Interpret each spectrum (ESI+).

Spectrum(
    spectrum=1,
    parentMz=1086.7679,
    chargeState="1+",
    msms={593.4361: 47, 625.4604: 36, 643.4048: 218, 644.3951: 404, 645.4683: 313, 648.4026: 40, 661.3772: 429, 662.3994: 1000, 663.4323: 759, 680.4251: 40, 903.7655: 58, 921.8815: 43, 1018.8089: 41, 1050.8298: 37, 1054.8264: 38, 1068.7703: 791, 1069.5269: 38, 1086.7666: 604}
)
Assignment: Tentative composition C70H104NO8+. Another ion of the same compound would help confirm this. Eluted at 15.6 min.

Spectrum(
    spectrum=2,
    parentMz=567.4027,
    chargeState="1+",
    msms={95.0851: (166, "C7H11+"), 109.1007: (142, "C8H13+"), 123.1166: (132, "C9H15+"), 135.1163: (102, "C10H15+"), 223.0961: (251, "C12H15O4+"), 239.0909: (1000, "C12H15O5+"), 289.1423: (93, "C17H21O4+"), 291.1592: (95, "C17H23O4+"), 295.1533: (463, "C16H23O5+"), 307.1540: (106, "C17H23O5+"), 321.1670: 100, 345.2051: (118, "C21H29O4+"), 357.2066: 105, 363.2153: (118, "C21H31O5+"), 370.3528: 100, 427.2843: (191, "C27H39O4+ loss of C9H16O"), 549.4371: 84, 567.4005: (585, "C36H55O5+ precursor")}
)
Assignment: [M+H]+ of C36H54O5; a weak lead is Furoadhyperforin B, CCC(C)C(=O)C12C(=O)C3=C(OC(C(C)(C)O)C3)C(CC=C(C)C)(CC(CC=C(C)C)C1(C)CCC=C(C)C)C2=O or something close to it. Confidence 0.52. Eluted at 15.5 min.

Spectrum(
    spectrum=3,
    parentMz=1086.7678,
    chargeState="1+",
    msms={593.4388: 33, 594.4690: 36, 625.5453: 44, 626.5118: 38, 643.4022: (161, "C44H53NO3+•"), 644.4363: 455, 645.4534: (322, "C45H59NO2+•"), 658.5193: 35, 661.4855: (430, "C46H63NO2+•"), 662.4899: (1000, "C46H64NO2+"), 663.4624: 765, 675.6298: 41, 676.5514: (98, "C41H74NO6+"), 677.5351: 68, 680.5542: 37, 903.8391: 37, 921.8937: 49, 1068.8057: 646}
)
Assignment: Tentative composition C70H104NO8+. Another ion of the same compound would help confirm this. Confidence 0.69. Eluted at 15.4 min.

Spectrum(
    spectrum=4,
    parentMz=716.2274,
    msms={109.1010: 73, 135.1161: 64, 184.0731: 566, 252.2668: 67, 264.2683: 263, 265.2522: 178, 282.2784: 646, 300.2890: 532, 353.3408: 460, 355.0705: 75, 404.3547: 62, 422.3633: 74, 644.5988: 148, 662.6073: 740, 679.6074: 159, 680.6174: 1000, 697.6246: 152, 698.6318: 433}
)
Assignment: Likely siloxane background ion. A better scan would help confirm this. Confidence 0.93. Eluted at 15.5 min.

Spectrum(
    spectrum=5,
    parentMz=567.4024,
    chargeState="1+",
    msms={95.0850: (272, "C7H11+"), 97.1007: (363, "C7H13+"), 107.0850: (148, "C8H11+"), 109.1008: (278, "C8H13+"), 123.1164: (173, "C9H15+"), 125.0957: (545, "C8H13O+"), 135.1166: (123, "C10H15+"), 149.1324: (94, "C11H17+"), 171.1012: (422, "C9H15O3+"), 223.0960: (256, "C12H15O4+"), 239.0910: (1000, "C12H15O5+"), 291.1583: (127, "C17H23O4+"), 295.1533: (274, "C16H23O5+"), 307.1537: (102, "C17H23O5+"), 357.2050: (151, "C22H29O4+"), 427.2831: (195, "C27H39O4+ loss of C9H16O"), 475.4502: 134, 567.4015: (557, "C36H55O5+ precursor")}
)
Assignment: Ion C36H55O5+, likely [M+H]+ of C36H54O5; structure open. Likely class: Prenol lipids. Confidence 0.78. Eluted at 15.4 min.

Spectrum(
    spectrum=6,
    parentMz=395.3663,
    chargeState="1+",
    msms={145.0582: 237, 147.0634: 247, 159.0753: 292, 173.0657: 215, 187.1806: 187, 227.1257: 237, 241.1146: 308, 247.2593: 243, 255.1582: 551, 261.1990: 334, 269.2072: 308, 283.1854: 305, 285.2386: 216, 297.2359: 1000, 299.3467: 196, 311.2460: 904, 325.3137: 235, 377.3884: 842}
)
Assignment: Tentative composition C29H47+. A better scan would help confirm this. Much of the strong signal is not assigned to this ion. Eluted at 15.2 min.

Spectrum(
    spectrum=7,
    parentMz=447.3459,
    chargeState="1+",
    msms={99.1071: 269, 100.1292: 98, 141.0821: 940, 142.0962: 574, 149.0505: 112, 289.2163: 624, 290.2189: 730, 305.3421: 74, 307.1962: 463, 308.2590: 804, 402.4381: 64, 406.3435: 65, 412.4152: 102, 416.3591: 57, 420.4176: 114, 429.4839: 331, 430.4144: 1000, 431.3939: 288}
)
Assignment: Tentative composition C28H47O4+. Much of the strong signal is not assigned to this ion. Eluted at 15.6 min.

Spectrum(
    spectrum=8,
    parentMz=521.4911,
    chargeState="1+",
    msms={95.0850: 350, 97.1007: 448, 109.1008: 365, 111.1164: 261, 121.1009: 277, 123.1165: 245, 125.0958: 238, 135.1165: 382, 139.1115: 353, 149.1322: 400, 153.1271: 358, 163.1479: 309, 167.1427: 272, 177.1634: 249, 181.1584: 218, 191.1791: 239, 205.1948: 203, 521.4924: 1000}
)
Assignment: Ranked ion formulas (unconfirmed): C34H65O3+ 0.90. Under C34H65O3+: assigned ions: 205.1948 C15H25+, 191.1791 C14H23+, 181.1584 C12H21O+, 177.1634 C13H21+, 167.1427 C11H19O+, 163.1479 C12H19+, 153.1271 C10H17O+, 149.1322 C11H17+, 139.1115 C9H15O+, 135.1165 C10H15+, 125.0958 C8H13O+, 123.1165 C9H15+, 121.1009 C9H13+, 111.1164 C8H15+, 109.1008 C8H13+, 97.1007 C7H13+, 95.0850 C7H11+. Eluted at 15.3 min.

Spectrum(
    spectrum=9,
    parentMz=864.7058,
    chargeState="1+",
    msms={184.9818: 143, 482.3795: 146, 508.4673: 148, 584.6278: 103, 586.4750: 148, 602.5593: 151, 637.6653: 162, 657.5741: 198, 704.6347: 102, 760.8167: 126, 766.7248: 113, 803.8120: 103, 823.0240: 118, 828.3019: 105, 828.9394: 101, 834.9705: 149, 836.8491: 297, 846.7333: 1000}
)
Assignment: Tentative composition C55H94NO6+. Much of the strong signal is not assigned to this ion. Eluted at 15.2 min.

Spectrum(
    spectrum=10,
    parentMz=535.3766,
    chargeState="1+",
    msms={95.0850: (138, "C7H11+"), 97.1006: (63, "C7H13+"), 107.0850: (51, "C8H11+"), 109.1008: (93, "C8H13+"), 121.1008: (54, "C9H13+"), 123.1165: (71, "C9H15+"), 135.1164: (76, "C10H15+"), 137.1321: (56, "C10H17+"), 221.0804: (106, "C12H13O4+"), 275.1267: (104, "C16H19O4+"), 277.1427: (347, "C16H21O4+"), 285.1477: (77, "C18H21O3+"), 331.1891: (109, "C20H27O4+"), 341.2102: (153, "C22H29O3+ loss of C13H22O"), 343.1896: (1000, "C21H27O4+ loss of C14H24"), 411.2518: (208, "C26H35O4+ loss of C9H16"), 467.3141: (93, "C30H43O4+ loss of C5H8"), 535.3737: (188, "C35H51O4+ precursor")}
)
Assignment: Tentative composition C35H51O4+. Likely class: Prenol lipids. Confidence 0.76. Eluted at 15.5 min.

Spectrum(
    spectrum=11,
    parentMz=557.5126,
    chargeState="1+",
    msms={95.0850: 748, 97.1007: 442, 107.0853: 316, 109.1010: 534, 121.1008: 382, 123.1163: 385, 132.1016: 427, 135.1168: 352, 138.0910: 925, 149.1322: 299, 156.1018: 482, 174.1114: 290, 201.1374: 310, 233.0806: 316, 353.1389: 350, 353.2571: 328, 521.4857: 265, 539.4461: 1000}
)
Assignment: Tentative composition C34H69O5+. A better scan would help confirm this. Eluted at 15.3 min.

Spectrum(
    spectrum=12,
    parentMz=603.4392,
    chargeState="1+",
    msms={147.1165: 37, 177.1633: (45, "C13H21+"), 203.1790: (79, "C15H23+"), 221.0804: (53, "C12H13O4+"), 223.0961: (68, "C12H15O4+"), 275.1273: (40, "C16H19O4+"), 277.1428: (400, "C16H21O4+"), 345.2059: (45, "C21H29O4+"), 353.2105: (77, "C23H29O3+"), 409.2724: (202, "C27H37O3+ loss of C13H22O"), 411.2522: (1000, "C26H35O4+ loss of C14H24"), 461.3040: (45, "C31H41O3+ loss of C9H18O"), 465.2979: (47, "C30H41O4+ loss of C10H18"), 467.3143: (73, "C30H43O4+ loss of C10H16"), 479.3145: (169, "C31H43O4+ loss of C9H16"), 517.3662: 39, 535.3768: (236, "C35H51O4+ loss of C5H8"), 603.4420: (57, "C40H59O4+ precursor")}
)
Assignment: Tentative composition C40H59O4+. Confidence 0.51. Eluted at 15.3 min.

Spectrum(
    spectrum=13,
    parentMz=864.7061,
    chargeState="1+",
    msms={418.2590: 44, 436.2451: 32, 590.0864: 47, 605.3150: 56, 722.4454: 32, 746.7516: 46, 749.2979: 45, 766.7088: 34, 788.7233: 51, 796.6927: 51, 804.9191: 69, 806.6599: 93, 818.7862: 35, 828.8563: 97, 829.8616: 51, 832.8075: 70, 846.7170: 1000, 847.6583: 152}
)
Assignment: Tentative composition C55H94NO6+. Much of the strong signal is not assigned to this ion. Eluted at 15.3 min.

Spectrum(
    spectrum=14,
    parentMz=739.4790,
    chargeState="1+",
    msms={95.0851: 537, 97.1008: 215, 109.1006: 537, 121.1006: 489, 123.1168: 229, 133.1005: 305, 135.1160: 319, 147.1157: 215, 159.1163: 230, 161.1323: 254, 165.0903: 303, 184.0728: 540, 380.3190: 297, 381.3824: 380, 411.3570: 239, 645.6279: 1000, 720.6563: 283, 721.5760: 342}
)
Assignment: Fragments with one fitting formula: 161.1323 C12H17+, 159.1163 C12H15+, 147.1157 C11H15+, 135.1160 C10H15+, 133.1005 C10H13+, 123.1168 C9H15+, 121.1006 C9H13+, 109.1006 C8H13+, 97.1008 C7H13+, 95.0851 C7H11+. Eluted at 15.5 min.

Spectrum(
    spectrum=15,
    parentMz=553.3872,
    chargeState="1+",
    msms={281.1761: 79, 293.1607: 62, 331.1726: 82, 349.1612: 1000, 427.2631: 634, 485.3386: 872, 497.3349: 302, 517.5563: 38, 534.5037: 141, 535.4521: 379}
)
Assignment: Tentative composition C35H53O5+. A better scan would help confirm this. Much of the strong signal is not assigned to this ion. Eluted at 15.4 min.

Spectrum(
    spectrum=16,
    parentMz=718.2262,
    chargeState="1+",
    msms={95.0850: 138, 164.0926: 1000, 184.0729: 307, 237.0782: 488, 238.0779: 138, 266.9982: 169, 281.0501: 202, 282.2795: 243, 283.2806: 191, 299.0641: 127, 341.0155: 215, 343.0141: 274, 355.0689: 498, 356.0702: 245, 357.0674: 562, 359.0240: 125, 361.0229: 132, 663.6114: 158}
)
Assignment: Fragments with one fitting formula: 164.0926 C7H10N5+, 95.0850 C7H11+. Eluted at 15.5 min.

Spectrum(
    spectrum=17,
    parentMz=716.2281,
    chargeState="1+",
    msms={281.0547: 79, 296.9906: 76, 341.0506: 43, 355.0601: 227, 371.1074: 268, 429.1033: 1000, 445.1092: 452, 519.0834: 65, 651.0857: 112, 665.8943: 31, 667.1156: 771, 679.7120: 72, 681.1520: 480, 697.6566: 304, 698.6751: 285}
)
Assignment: Likely siloxane background ion. A better scan would help confirm this. Confidence 0.93. Eluted at 15.6 min.

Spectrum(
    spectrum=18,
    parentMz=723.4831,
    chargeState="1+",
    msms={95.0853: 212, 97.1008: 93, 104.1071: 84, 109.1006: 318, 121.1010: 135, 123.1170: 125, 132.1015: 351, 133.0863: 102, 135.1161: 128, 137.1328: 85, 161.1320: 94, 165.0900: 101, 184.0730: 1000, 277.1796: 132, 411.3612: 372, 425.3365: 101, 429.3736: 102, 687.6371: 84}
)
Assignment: Fragments with one fitting formula: 161.1320 C12H17+, 135.1161 C10H15+, 132.1015 C6H14NO2+, 123.1170 C9H15+, 121.1010 C9H13+, 109.1006 C8H13+, 104.1071 C5H14NO+, 97.1008 C7H13+, 95.0853 C7H11+. Eluted at 15.4 min.

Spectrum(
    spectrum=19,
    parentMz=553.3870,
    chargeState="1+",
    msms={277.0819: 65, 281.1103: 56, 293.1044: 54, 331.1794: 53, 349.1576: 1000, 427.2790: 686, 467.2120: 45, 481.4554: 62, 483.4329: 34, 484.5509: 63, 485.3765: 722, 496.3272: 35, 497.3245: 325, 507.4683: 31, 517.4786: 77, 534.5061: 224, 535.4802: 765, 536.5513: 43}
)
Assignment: Tentative composition C35H53O5+. A better scan would help confirm this. Much of the strong signal is not assigned to this ion. Eluted at 15.2 min.

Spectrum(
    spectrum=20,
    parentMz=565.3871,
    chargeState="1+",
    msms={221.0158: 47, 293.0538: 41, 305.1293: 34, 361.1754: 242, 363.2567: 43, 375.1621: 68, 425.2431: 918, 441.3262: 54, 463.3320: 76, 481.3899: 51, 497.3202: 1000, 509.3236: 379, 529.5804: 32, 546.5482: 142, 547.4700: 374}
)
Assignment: Tentative composition C36H53O5+. A better scan would help confirm this. Much of the strong signal is not assigned to this ion. Eluted at 15.6 min.

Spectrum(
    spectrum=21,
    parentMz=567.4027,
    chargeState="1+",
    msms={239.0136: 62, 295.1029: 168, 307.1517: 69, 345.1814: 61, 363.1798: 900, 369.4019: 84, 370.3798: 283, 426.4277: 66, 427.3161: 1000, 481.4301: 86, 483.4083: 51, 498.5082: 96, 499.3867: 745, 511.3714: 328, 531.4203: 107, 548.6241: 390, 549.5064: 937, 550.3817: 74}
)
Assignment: The ion is C36H55O5+. A better scan would help confirm this. Much of the strong signal is not assigned to this ion. Eluted at 15.6 min.

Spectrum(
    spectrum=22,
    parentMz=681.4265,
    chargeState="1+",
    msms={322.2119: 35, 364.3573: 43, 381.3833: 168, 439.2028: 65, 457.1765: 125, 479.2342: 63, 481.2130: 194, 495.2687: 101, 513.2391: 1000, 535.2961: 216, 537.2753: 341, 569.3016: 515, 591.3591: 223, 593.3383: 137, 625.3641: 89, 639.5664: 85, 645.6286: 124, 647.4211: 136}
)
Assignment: Ranked ion formulas (unconfirmed): C48H57O3+ 0.20. Eluted at 15.5 min.

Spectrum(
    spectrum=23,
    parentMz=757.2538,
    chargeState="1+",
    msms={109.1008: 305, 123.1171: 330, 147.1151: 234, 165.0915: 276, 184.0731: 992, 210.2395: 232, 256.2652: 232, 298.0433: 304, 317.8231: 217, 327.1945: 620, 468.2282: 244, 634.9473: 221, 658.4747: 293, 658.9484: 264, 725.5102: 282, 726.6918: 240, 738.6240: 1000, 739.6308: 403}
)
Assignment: Fragments with one fitting formula: 123.1171 C9H15+, 109.1008 C8H13+. Eluted at 15.6 min.

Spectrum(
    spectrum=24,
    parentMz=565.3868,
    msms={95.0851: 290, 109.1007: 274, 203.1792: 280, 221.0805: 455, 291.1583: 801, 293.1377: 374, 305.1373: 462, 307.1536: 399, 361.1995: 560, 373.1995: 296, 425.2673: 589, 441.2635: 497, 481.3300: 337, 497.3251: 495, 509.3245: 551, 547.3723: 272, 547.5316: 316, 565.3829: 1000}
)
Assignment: Ranked ion formulas (unconfirmed): C36H53O5+ 0.88. Under C36H53O5+: peaks explained: 509.3245 C32H45O5+, 497.3251 C31H45O5+, 481.3300 C31H45O4+, 441.2635 C27H37O5+, 425.2673 C27H37O4+, 373.1995 C22H29O5+, 361.1995 C21H29O5+, 307.1536 C17H23O5+, 305.1373 C17H21O5+, 293.1377 C16H21O5+, 291.1583 C17H23O4+, 221.0805 C12H13O4+, 203.1792 C15H23+, 109.1007 C8H13+, 95.0851 C7H11+. Losses from the precursor: C4H8 to 509.3245, C5H8 to 497.3251. Eluted at 15.4 min.

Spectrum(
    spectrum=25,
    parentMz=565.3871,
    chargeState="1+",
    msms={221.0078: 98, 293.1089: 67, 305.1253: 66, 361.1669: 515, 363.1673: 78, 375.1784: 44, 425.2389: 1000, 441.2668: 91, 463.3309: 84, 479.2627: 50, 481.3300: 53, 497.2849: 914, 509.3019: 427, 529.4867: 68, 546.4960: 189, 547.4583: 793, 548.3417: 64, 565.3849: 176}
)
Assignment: Tentative composition C36H53O5+. A better scan would help confirm this. Much of the strong signal is not assigned to this ion. Eluted at 15.3 min.

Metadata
Source given for the study: soil microbial community
Mass spectrometer: LTQ Orbitrap Velos Pro
Preparation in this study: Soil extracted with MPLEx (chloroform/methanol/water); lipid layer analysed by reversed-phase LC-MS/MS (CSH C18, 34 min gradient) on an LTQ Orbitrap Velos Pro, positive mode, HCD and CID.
Material: arid grassland soil
Method: LC-MS/MS positive mode, reversed-phase lipidomics
Time: 20 min after wet-up
Treatment: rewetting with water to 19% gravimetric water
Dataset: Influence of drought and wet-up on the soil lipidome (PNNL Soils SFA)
Keywords: soil lipidomics, drought, wet-up
